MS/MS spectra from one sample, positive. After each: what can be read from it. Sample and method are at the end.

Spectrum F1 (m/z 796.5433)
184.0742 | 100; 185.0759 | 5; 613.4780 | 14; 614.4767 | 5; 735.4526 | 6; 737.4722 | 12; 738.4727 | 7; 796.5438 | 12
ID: C44H79NO9P+; most likely C44H78NO9P as [M+H]+. No structure assigned. Confidence 0.81. tR 533 s.
Annotated peaks: 796.5438 = C44H79NO9P+ precursor | 738.4727 = C40H69NO9P+ (C4H10 lost) | 184.0742 = C5H15NO4P+

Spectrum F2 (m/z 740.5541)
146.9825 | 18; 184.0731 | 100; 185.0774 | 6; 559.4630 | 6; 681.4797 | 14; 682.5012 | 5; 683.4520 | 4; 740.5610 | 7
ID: Probably PC O-34:4, C42H78NO7P, as [M+H]+. Confidence 0.76. tR 533 s.
Annotated peaks: 740.5610 = C42H79NO7P+ precursor | 184.0731 = C5H15NO4P+

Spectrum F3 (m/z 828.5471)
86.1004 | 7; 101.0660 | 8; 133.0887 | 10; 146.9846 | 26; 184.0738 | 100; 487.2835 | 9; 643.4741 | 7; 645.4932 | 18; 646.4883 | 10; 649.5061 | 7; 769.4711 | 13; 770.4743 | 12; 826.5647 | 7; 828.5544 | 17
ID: Ion formula probably C46H80NNaO8P+. Another ion of the same compound would help confirm this. Confidence 0.89. tR 535 s.
Annotated peaks: 828.5544 = C46H80NNaO8P+ precursor | 770.4743 = C42H70NNaO8P+ (C4H10 lost) | 643.4741 = C43H63O4+ | 487.2835 = C25H44O7P+ | 146.9846 = C4H4O4P+

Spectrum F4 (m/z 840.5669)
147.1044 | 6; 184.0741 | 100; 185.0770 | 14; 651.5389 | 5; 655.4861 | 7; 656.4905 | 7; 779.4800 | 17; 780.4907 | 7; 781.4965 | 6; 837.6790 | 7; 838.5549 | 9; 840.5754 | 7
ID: Ion formula probably C46H83NO10P+. Class: Glycerophospholipids. Confidence 0.80. tR 535 s.
Annotated peaks: 840.5754 = C46H83NO10P+ precursor | 656.4905 = C40H66NO6+ | 184.0741 = C5H15NO4P+

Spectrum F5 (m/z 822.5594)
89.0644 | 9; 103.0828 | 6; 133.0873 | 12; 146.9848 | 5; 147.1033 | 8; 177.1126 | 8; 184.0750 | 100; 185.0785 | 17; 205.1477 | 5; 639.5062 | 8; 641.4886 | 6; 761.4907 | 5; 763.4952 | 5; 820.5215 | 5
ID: C46H81NO9P+; most likely C46H80NO9P as [M+H]+. No structure assigned. Confidence 0.76. tR 539 s.
Annotated peaks: 641.4886 = C37H70O6P+ | 184.0750 = C12H10NO+ | 146.9848 = C4H4O4P+

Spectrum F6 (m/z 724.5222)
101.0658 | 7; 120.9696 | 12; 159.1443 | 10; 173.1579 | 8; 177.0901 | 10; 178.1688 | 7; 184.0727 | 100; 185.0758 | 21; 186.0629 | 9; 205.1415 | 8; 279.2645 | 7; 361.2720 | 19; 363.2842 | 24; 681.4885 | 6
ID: The ion is C41H75NO7P+. A better scan would help confirm this. Confidence 0.98. tR 543 s.
Annotated peaks: 681.4885 = C39H70O7P+ (C2H5N lost) | 184.0727 = C5H15NO4P+ | 120.9696 = C2H2O4P+

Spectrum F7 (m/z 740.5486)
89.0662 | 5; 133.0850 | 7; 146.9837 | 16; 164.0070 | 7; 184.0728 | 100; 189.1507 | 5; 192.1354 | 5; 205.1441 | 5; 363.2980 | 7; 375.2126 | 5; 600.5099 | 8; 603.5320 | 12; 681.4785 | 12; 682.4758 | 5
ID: Ion formula probably C40H80NNaO7P+. Another ion of the same compound would help confirm this. Confidence 0.69. tR 551 s.
Annotated peaks: 682.4758 = C36H70NNaO7P+ (C4H10 lost) | 603.5320 = C37H72NaO4+ | 205.1441 = C10H21O4+ | 192.1354 = C10H19NNaO+ | 146.9837 = C4H4O4P+

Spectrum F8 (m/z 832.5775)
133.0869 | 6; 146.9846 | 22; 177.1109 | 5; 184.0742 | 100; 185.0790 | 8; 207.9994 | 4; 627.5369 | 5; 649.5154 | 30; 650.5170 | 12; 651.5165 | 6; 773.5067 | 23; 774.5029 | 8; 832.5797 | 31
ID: Ion formula probably C46H84NNaO8P+. Class: Glycerophospholipids. Confidence 0.61. tR 576 s.
Annotated peaks: 774.5029 = C42H74NNaO8P+ (C4H10 lost) | 773.5067 = C43H75NaO8P+ (C3H9N lost) | 627.5369 = C41H71O4+ | 146.9846 = C4H4O4P+

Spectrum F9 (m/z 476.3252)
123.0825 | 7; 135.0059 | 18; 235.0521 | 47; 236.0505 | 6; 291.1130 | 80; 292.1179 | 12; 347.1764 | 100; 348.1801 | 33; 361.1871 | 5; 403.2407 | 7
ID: Ion formula probably C30H42N3O2+. A better scan would help confirm this. Confidence 0.88. tR 579 s.
Annotated peaks: 347.1764 = C22H23N2O2+ | 291.1130 = C18H15N2O2+
Candidates for C30H38N2O2 [M+NH4]+, with the chance of each: 12% Elacestrant, CCNCCc1ccc(CN(CC)c2cc(OC)ccc2C2CCc3cc(O)ccc3C2)cc1 | 88% none of these

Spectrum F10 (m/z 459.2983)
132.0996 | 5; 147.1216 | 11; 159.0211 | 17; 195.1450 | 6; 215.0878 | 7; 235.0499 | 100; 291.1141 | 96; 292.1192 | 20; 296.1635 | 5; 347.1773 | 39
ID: Ion formula probably C28H44O3P+. Another ion of the same compound would help confirm this. Confidence 0.79. tR 579 s.
Annotated peaks: 347.1773 = C20H28O3P+ | 291.1141 = C16H20O3P+ | 159.0211 = C6H8O3P+

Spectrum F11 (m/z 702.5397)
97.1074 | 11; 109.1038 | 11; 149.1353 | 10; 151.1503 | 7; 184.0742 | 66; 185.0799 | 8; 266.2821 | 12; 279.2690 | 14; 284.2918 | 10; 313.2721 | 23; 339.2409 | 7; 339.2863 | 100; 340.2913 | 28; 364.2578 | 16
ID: The ion is C39H77NO7P+. A better scan would help confirm this. tR 587 s.

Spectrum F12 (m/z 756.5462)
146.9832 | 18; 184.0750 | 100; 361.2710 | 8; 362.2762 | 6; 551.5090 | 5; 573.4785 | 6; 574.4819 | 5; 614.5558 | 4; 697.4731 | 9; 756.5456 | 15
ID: Probably PC 34:3, C42H78NO8P, as [M+H]+. Confidence 0.76. tR 588 s.
Annotated peaks: 756.5456 = C42H79NO8P+ precursor | 574.4819 = C36H64NO4+ | 184.0750 = C12H10NO+

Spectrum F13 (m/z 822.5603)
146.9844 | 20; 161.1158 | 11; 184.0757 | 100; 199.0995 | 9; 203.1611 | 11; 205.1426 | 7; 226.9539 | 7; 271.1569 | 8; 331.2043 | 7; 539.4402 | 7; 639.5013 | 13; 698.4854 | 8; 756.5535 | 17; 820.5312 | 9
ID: Ion formula probably C46H81NO9P+. Confidence 0.58. tR 588 s.
Annotated peaks: 756.5535 = C42H79NO8P+ (C4H2O lost) | 331.2043 = C17H32O4P+ | 184.0757 = C12H10NO+ | 146.9844 = C4H4O4P+

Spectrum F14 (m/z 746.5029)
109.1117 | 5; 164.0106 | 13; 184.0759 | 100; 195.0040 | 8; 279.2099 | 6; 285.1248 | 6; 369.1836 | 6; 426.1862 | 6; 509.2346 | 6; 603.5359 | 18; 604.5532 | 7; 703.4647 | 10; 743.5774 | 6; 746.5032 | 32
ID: Ion formula probably C41H74NNaO7P+. Confidence 0.56. tR 591 s.
Annotated peaks: 746.5032 = C41H74NNaO7P+ precursor | 603.5359 = C39H71O4+ | 195.0040 = C3H9NaO6P+ | 184.0759 = C12H10NO+

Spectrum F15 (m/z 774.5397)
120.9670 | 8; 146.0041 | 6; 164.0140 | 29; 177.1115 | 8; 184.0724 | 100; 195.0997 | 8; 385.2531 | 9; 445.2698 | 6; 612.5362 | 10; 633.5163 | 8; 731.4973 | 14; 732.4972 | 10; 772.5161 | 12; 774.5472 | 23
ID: Ion formula probably C45H77NO7P+. A better scan would help confirm this. Confidence 0.80. tR 597 s.
Annotated peaks: 774.5472 = C45H77NO7P+ precursor | 732.4972 = C42H71NO7P+ (C3H6 lost) | 612.5362 = C40H70NO3+ | 445.2698 = C23H42O6P+ | 385.2531 = C28H33O+ | 184.0724 = C9H12O4+•

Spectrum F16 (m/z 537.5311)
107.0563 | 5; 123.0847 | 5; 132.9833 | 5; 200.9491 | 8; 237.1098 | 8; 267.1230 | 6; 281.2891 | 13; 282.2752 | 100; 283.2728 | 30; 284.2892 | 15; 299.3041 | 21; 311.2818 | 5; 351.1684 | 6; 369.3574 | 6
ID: The ion is C34H69N2O2+. A better scan would help confirm this. Much of the strong signal is not assigned to this ion. tR 599 s.

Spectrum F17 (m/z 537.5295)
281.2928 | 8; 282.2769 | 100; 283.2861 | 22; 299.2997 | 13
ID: The ion is C34H69N2O2+. A better scan would help confirm this. tR 606 s.

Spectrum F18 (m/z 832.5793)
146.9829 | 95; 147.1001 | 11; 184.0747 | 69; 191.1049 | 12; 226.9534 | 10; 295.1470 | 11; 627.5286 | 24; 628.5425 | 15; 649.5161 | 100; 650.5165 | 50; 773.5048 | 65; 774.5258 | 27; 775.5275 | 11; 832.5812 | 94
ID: Ion formula probably C48H83NO8P+. A better scan would help confirm this. tR 608 s.

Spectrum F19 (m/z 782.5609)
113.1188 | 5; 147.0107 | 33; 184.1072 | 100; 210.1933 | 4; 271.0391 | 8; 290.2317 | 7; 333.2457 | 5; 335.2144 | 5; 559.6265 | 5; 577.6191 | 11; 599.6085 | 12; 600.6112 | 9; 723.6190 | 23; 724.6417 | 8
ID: A weak lead: PC 34:1, C42H82NO8P, [M+Na]+. A better scan would help confirm this. Confidence 0.51. tR 617 s.
Annotated peaks: 599.6085 = C40H80NaO+ | 290.2317 = C15H32NO4+

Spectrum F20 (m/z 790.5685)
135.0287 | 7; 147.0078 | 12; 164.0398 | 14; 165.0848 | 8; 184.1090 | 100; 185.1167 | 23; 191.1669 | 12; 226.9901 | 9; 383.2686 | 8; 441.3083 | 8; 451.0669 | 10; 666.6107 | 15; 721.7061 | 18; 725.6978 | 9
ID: A weak lead: PC 38:5, C46H82NO8P, [M+H-H2O]+. Confidence 0.59. tR 619 s.
Annotated peaks: 191.1669 = C13H21N+• | 185.1167 = C10H17O3+ | 184.1090 = C6H19NO3P+

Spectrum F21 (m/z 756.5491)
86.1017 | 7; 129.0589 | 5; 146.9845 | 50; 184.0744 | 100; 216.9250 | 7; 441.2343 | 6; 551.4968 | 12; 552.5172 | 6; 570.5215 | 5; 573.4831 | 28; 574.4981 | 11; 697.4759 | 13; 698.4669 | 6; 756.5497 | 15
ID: C42H79NO8P+; most likely C42H78NO8P as [M+H]+. No structure assigned. Class: Glycerophospholipids. Confidence 0.78. tR 620 s.
Annotated peaks: 756.5497 = C42H79NO8P+ precursor | 184.0744 = C5H15NO4P+ | 146.9845 = C4H4O4P+

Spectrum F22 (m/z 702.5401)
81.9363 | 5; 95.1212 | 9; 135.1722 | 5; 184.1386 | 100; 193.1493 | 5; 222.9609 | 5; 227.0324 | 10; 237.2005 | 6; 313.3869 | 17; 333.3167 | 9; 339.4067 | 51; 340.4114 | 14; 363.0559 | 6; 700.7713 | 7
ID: Ion formula probably C39H77NO7P+. A better scan would help confirm this. Confidence 0.77. tR 623 s.
Annotated peaks: 333.3167 = C23H41O+ | 227.0324 = C6H12O7P+

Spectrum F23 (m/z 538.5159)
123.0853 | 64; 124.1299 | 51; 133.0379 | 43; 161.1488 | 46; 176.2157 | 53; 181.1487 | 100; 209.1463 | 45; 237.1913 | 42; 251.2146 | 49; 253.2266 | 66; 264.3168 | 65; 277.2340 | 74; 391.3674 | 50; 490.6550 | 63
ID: The ion is C34H68NO3+. A better scan would help confirm this. Much of the strong signal is not assigned to this ion. tR 717 s.

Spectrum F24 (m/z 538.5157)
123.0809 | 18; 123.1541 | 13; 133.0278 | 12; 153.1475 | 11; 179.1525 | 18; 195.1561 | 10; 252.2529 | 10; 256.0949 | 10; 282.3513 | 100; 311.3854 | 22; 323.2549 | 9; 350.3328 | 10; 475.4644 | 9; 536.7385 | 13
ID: Ion formula probably C34H68NO3+. Much of the strong signal is not assigned to this ion. tR 721 s.

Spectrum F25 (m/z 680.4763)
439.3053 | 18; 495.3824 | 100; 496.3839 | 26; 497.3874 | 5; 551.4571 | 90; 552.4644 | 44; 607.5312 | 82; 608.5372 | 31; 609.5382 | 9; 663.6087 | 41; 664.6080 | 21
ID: Ion formula probably C42H67NO4P+. A better scan would help confirm this. tR 722 s.

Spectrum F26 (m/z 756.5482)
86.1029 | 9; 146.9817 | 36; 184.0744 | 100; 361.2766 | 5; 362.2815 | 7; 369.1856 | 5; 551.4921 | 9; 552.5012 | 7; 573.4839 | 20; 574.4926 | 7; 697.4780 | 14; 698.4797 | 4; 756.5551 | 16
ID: Probably PC 34:3, C42H78NO8P, as [M+H]+. Confidence 0.84. tR 787 s.
Annotated peaks: 756.5551 = C42H79NO8P+ precursor | 697.4780 = C39H70O8P+ (C3H9N lost) | 552.5012 = C34H66NO4+ | 362.2815 = C19H41NO3P+ | 184.0744 = C5H15NO4P+

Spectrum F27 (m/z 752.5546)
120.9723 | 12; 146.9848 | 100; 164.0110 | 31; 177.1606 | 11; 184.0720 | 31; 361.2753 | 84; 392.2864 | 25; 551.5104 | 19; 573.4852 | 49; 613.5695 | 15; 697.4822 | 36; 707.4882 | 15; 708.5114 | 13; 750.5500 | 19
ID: C43H79NO7P+; most likely C43H78NO7P as [M+H]+. No structure assigned. Confidence 0.76. tR 791 s.
Annotated peaks: 708.5114 = C41H73O7P+• | 361.2753 = C23H37O3+ | 164.0110 = C4H7NO4P+ | 146.9848 = C4H4O4P+

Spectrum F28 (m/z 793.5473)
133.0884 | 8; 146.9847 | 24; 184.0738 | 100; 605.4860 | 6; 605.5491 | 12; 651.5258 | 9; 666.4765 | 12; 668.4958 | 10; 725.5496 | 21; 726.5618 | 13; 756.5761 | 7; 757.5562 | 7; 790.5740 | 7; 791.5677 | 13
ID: A weak lead: PC 36:7, C44H74NO8P, [M+NH4]+. A better scan would help confirm this. Confidence 0.68. tR 793 s.
Annotated peaks: 184.0738 = C5H15NO4P+ | 146.9847 = C4H4O4P+

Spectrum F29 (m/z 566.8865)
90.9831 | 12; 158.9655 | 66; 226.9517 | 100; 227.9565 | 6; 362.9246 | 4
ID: Likely inorganic or metal-containing ion. Confidence 0.80. tR 797 s.

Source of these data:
Source: Mus musculus
Mass spectrometer: maXis 4G
Extract: methanol-water (7:3)
Material: gallbladder
Treatment: taurocholic acid gavage
Dataset: Bile acids gavage experiment
Tags: bile acids, mice
Repository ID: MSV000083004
